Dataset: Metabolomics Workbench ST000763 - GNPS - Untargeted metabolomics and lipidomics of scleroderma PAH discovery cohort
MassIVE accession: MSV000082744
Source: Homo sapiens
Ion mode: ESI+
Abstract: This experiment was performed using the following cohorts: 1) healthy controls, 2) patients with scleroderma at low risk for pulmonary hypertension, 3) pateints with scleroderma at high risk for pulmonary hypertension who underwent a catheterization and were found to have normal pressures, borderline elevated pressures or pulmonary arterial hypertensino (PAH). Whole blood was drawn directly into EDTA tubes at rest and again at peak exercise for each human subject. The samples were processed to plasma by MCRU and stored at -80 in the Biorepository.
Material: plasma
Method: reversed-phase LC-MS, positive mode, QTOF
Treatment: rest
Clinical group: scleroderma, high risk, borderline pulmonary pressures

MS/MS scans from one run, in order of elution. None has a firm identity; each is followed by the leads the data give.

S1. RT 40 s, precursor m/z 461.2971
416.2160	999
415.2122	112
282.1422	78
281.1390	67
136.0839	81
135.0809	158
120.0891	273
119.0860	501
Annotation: Fragments with one fitting formula: 135.0809 C9H11O+, 119.0860 C9H11+.

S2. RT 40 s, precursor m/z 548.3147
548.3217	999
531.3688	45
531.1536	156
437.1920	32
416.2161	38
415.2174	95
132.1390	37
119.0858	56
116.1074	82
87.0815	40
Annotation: Fragments with one fitting formula: 132.1390 C7H18NO+, 119.0858 C9H11+, 116.1074 C6H14NO+, 87.0815 C5H11O+.

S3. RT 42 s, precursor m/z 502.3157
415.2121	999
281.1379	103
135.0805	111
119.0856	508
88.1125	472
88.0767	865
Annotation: Candidate ion formulas, none certain: C29H44NO6+, score 0.69. Under C29H44NO6+: peaks explained: 415.2121 C24H31O6+, 281.1379 C15H21O5+, 135.0805 C9H11O+, 119.0856 C9H11+.

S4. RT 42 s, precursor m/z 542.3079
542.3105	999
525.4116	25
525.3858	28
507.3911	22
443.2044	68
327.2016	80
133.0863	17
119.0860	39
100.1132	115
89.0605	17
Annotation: Fragments with one fitting formula: 133.0863 C6H13O3+, 119.0860 C9H11+, 89.0605 C4H9O2+.

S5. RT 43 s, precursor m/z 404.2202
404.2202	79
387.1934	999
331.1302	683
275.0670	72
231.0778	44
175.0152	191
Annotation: Reads as metal adduct ion. Confidence 0.57.

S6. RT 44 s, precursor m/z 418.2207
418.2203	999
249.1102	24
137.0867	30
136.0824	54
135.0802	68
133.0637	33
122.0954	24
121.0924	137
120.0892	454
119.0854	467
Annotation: Ion formula probably C23H32NO6+. This spectrum alone may not be enough to confirm it.

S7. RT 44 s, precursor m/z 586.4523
586.4495	999	C29H64NO10+ precursor
569.4174	65
487.2728	55
415.2165	65
371.2296	227	C16H35O9+
327.2040	53
283.1757	64	C12H27O7+
239.1490	53	C10H23O6+
133.0862	57	C6H13O3+
100.1120	46
Annotation: Ion formula probably C29H64NO10+. This spectrum alone may not be enough to confirm it. Confidence 0.71.

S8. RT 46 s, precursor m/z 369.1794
369.1831	717	C21H25N2O4+ precursor
313.1194	999	C17H17N2O4+ loss of C4H8
257.0569	116	C13H9N2O4+
175.0151	83
83.0504	120
Annotation: Ion formula probably C21H25N2O4+. This scan alone may not settle the call. Confidence 0.70.

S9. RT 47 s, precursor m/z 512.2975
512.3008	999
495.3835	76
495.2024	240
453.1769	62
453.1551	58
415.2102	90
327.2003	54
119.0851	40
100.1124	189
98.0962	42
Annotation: Ion formula probably C23H47NO9P+. This spectrum alone may not be enough to confirm it.

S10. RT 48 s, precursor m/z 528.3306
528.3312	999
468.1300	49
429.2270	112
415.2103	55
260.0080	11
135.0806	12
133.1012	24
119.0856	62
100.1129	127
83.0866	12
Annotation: Fragments with one fitting formula: 133.1012 C10H13+, 119.0856 C9H11+, 100.1129 C6H14N+, 83.0866 C6H11+.

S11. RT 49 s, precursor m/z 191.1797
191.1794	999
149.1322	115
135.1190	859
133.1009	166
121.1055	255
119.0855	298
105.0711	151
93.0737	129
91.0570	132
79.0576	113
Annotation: Ion formula C14H23+; adduct and structure open. This scan alone may not settle the call.

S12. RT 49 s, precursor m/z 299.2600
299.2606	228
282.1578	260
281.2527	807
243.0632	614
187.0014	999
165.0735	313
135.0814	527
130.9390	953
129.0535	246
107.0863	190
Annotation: Ion formula C18H35O3+; adduct and structure open. This scan alone may not settle the call.

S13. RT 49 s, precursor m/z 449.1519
449.1465	999	C19H31O8P2+ precursor
432.3075	39
431.3537	48
431.3294	74
393.0862	796	C15H23O8P2+ loss of C4H8
337.0353	125
337.0204	275
260.9943	87
175.0138	38
147.1170	41	C11H15+
Annotation: Ion formula probably C19H31O8P2+. This scan alone may not settle the call. Confidence 0.53.
Candidates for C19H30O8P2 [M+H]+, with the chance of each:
- CC(C)(C)c1ccc(OP2(=O)OCC3(COP(=O)(O)OC3)CO2)c(C(C)(C)C)c1: 0.23
- other: 0.77

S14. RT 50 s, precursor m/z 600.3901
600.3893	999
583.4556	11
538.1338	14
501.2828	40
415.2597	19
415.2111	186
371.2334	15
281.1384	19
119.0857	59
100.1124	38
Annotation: Fragments with one fitting formula: 119.0857 C9H11+, 100.1124 C6H14N+.

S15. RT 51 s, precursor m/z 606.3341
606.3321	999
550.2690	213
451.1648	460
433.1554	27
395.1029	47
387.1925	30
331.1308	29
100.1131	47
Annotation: Losses from the precursor: C4H8 to 550.2690. Fragments with one fitting formula: 100.1131 C6H14N+.

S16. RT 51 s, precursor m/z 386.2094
386.2133	207	C19H33NO5P+ precursor
369.1838	999	C19H30O5P+ loss of NH3
313.1204	866	C15H22O5P+ loss of C4H11N
257.0586	90	C11H14O5P+
201.1273	46	C14H17O+
175.0157	44	C6H8O4P+
173.0963	65	C12H13O+
145.1014	48	C11H13+
133.0655	97	C9H9O+
83.0503	71
Annotation: Ion formula probably C19H33NO5P+. Confidence 0.57.

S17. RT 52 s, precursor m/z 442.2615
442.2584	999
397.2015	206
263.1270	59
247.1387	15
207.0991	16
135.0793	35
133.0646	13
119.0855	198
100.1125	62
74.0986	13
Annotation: Candidate ion formulas, none certain: C23H40NO5S+, score 0.57. Under C23H40NO5S+: fragments: 397.2015 C21H33O5S+, 263.1270 C15H19O4+, 135.0793 C9H11O+, 133.0646 C9H9O+, 119.0855 C9H11+, 100.1125 C6H14N+.

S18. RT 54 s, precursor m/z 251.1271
251.1275	290	C14H19O4+ precursor
149.0237	162	C8H5O3+
133.0652	999	C9H9O+
105.0699	102	C8H9+
Annotation: C14H19O4+; most likely C14H18O4 as [M+H]+. No structure assigned. Class: Benzene and substituted derivatives. Confidence 0.81.

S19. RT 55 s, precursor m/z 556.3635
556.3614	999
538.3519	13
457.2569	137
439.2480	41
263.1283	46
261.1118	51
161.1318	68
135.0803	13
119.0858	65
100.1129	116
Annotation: Candidate ion formulas, none certain: C33H50NO6+, score 0.67; C26H55NO9P+, score 0.22; C28H55NNaO6S+, score 0.08. Under C33H50NO6+: main product ions: 538.3519 C33H48NO5+, 457.2569 C27H37O6+, 439.2480 C27H35O5+, 263.1283 C15H19O4+, 261.1118 C15H17O4+, 161.1318 C12H17+, 135.0803 C9H11O+, 119.0858 C9H11+, 100.1129 C6H14N+.

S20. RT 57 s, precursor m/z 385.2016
385.2012	115	C23H29O5+ precursor
367.1920	51	C23H27O4+ loss of H2O
251.1268	406	C14H19O4+
133.0646	999	C9H9O+
Annotation: C23H29O5+; most likely C23H28O5 as [M+H]+. No structure assigned. Confidence 0.86.

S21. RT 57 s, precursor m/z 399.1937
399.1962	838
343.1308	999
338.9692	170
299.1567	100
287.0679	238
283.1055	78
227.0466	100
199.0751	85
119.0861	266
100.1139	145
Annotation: Losses from the precursor: C4H8 to 343.1308. Fragments with one fitting formula: 119.0861 C9H11+.

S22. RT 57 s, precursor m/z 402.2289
402.2249	93	C23H32NO5+ precursor
385.1981	281
251.1270	683	C14H19O4+
235.1314	68	C14H19O3+
133.0648	999	C9H9O+
Annotation: Ion formula probably C23H32NO5+. Confidence 0.67.

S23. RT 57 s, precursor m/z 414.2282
414.2284	580	C24H32NO5+ precursor
397.2017	999	C24H29O5+ loss of NH3
263.1281	523	C15H19O4+
247.1343	59	C15H19O3+
135.0802	167	C9H11O+
133.0654	75	C9H9O+
119.0859	731	C9H11+
95.0502	45	C6H7O+
Annotation: C24H32NO5+; most likely C24H28O5 as [M+NH4]+. No structure assigned. Confidence 0.88.

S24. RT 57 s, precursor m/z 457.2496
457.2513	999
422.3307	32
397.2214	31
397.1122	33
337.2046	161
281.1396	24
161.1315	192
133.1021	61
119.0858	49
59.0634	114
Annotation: Fragments with one fitting formula: 133.1021 C10H13+, 119.0858 C9H11+.

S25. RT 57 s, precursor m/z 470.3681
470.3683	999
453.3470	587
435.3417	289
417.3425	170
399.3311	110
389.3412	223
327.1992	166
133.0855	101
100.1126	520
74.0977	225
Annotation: Ion formula C23H52NO8+; adduct and structure open. This scan alone may not settle the call.

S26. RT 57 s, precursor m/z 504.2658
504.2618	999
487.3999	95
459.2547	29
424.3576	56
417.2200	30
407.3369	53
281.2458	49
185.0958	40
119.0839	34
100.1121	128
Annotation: Fragments with one fitting formula: 100.1121 C6H14N+.

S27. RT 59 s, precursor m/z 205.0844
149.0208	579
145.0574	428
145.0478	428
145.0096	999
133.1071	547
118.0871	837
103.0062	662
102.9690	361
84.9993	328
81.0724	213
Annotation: Ion formula C12H13O3+; adduct and structure open. This scan alone may not settle the call. Some main peaks are unassigned, so the spectrum may be mixed.

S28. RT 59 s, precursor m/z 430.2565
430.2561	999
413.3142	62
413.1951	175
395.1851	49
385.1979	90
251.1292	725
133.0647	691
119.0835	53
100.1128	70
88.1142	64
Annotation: Losses from the precursor: C2H7N to 385.1979. Fragments with one fitting formula: 100.1128 C6H14N+.

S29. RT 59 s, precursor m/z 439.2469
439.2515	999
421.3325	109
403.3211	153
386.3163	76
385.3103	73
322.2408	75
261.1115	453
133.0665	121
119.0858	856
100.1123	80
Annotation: Fragments with one fitting formula: 119.0858 C9H11+, 100.1123 C6H14N+.

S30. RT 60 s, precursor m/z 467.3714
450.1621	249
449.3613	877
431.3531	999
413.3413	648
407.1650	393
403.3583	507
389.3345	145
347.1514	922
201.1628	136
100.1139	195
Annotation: Losses from the precursor: H2O to 449.3613, 3 H2O to 413.3413.

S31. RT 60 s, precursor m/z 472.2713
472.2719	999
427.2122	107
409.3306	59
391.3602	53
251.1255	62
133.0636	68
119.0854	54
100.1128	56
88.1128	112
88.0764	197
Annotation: Losses from the precursor: C2H7N to 427.2122. Fragments with one fitting formula: 119.0854 C9H11+, 100.1128 C6H14N+, 88.1128 C5H14N+, 88.0764 C4H10NO+.

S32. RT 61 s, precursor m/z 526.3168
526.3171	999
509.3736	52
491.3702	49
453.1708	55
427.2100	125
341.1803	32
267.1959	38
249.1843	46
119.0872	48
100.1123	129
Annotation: Fragments with one fitting formula: 100.1123 C6H14N+.

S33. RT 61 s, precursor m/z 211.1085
211.1058	165
169.1073	71
169.0944	40
155.0463	53	C4H12O4P+ loss of C4H8
127.0458	70
98.9849	999	H4O4P+
80.9738	52	H2O3P+
Annotation: C8H20O4P+; most likely C8H19O4P as [M+H]+. No structure assigned. This scan alone may not settle the call. Confidence 0.84.
Candidates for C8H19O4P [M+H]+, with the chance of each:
- Di-n-butyl phosphate, CCCCOP(=O)(O)OCCCC: 0.35
- butyl 2-methylpropyl hydrogen phosphate, CCCCOP(=O)(O)OCC(C)C: 0.04
- Octyl dihydrogen phosphate, CCCCCCCCOP(=O)(O)O: 0.03
- other: 0.58

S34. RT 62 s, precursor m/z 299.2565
299.2608	341	C18H35O3+ precursor
281.2473	999	C18H33O2+ loss of H2O
263.2386	187	C18H31O+ loss of 2 H2O
253.2501	127
245.2241	134
243.0639	173
235.2387	102
187.0012	322
130.9379	248
57.0724	90
Annotation: Ion formula C18H35O3+; adduct and structure open. This scan alone may not settle the call. Confidence 0.94.
Candidates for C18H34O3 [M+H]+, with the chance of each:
- FA 18:1+1O, CCCCCCCCC1OC1CCCCCCCC(=O)O: 0.23
- 10-Oxooctadecanoic acid, CCCCCCCCC(=O)CCCCCCCCC(=O)O: 0.14
- 4-Oxooctadecanoic acid, CCCCCCCCCCCCCCC(=O)CCC(=O)O: 0.03
- other: 0.60
